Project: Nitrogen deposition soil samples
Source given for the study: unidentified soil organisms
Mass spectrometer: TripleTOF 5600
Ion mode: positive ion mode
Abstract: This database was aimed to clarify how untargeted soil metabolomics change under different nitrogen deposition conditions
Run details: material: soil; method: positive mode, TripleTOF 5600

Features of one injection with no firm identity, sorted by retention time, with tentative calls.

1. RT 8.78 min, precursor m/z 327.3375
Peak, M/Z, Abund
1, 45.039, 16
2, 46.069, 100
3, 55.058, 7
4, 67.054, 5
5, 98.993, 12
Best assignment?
Tentative composition C20H43N2O+. Some main peaks are unassigned, so the spectrum may be mixed.

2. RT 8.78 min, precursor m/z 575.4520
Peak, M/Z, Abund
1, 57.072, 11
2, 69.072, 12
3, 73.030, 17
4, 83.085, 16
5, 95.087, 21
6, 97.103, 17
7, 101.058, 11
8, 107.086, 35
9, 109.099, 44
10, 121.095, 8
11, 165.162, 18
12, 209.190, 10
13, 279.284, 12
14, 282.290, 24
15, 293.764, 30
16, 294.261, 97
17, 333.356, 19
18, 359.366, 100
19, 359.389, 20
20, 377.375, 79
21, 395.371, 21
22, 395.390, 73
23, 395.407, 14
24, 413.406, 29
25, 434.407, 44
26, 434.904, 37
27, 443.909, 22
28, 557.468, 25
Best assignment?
Tentative composition C32H63O8+. Some main peaks are unassigned, so the spectrum may be mixed.

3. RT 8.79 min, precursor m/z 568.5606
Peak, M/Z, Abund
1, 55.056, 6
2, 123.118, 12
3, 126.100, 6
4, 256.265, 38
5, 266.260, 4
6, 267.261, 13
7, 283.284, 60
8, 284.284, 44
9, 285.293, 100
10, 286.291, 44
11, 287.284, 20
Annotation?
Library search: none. Formula: undetermined. Small ions: 123.118 C9H15+, 55.056 C4H7+.

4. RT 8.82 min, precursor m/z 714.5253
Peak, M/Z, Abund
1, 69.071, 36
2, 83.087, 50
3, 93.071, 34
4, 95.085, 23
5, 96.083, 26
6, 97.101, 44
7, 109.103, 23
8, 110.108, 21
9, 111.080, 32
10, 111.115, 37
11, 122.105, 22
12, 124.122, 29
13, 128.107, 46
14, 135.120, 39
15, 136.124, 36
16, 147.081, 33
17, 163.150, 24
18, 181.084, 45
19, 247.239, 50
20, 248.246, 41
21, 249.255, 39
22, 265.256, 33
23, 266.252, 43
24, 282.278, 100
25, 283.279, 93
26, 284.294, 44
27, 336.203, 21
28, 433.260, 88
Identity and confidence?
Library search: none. Formula: undetermined. Small ions: 97.101 C7H13+, 93.071 C7H9+, 83.087 C6H11+, 69.071 C5H9+.

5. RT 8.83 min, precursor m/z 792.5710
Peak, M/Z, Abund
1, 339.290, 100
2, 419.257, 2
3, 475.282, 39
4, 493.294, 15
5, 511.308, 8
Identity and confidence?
Tentative composition C42H83NO10P+.
Annotated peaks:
- m/z 339.290 C21H39O3+
- m/z 475.282 C24H44O7P+
- m/z 493.294 C24H46O8P+

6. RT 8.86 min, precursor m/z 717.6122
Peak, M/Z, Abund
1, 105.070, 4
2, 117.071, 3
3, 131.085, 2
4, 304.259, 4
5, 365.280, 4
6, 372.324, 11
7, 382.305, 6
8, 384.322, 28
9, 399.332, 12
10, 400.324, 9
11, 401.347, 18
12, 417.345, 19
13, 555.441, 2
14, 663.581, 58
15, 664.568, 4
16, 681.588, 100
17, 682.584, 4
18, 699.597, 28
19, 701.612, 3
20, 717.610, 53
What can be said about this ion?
Ion C44H81N2O5+, likely [M+H]+ of C44H80N2O5; structure open. (p = 0.73).
Annotated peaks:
- m/z 105.070 C8H9+
- m/z 365.280 C21H37N2O3+
- m/z 372.324 C25H42NO+
- m/z 400.324 C26H42NO2+
- m/z 663.581 C44H75N2O2+ loss of 3 H2O
- m/z 664.568 C44H74NO3+ loss of 2 H2O + NH3
- m/z 681.588 C44H77N2O3+ loss of 2 H2O
- m/z 717.610 C44H81N2O5+ (precursor)

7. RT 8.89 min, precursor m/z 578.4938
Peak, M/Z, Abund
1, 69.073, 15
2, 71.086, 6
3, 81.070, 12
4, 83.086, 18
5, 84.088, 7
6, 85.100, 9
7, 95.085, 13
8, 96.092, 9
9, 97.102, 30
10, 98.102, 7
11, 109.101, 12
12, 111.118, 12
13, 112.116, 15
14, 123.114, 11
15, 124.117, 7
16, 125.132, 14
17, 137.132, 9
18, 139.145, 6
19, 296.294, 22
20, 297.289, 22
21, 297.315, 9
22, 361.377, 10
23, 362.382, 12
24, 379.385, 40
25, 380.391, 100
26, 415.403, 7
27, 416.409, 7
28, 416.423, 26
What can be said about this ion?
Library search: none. Formula candidates: C39H64NO2+ (70% of fragment height). Under C39H64NO2+: assigned ions: 416.423 C29H54N+, 380.391 C25H50NO+, 297.315 C20H41O+, 296.294 C19H38NO+, 137.132 C10H17+, 125.132 C9H17+, 111.118 C8H15+, 109.101 C8H13+, 97.102 C7H13+, 95.085 C7H11+, 85.100 C6H13+, 83.086 C6H11+, 81.070 C6H9+, 71.086 C5H11+.

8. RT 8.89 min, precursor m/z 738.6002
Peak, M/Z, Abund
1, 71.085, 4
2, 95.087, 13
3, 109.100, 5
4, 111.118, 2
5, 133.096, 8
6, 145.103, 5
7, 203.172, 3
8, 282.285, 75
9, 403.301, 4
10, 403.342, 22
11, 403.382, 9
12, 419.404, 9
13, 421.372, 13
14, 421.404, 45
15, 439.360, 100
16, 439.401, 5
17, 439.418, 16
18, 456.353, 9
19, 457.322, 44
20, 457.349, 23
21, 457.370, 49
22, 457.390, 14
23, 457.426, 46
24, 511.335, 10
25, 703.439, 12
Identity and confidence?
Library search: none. Formula: undetermined. Small ions: 133.096 C5H13N2O2+, 95.087 C7H11+.
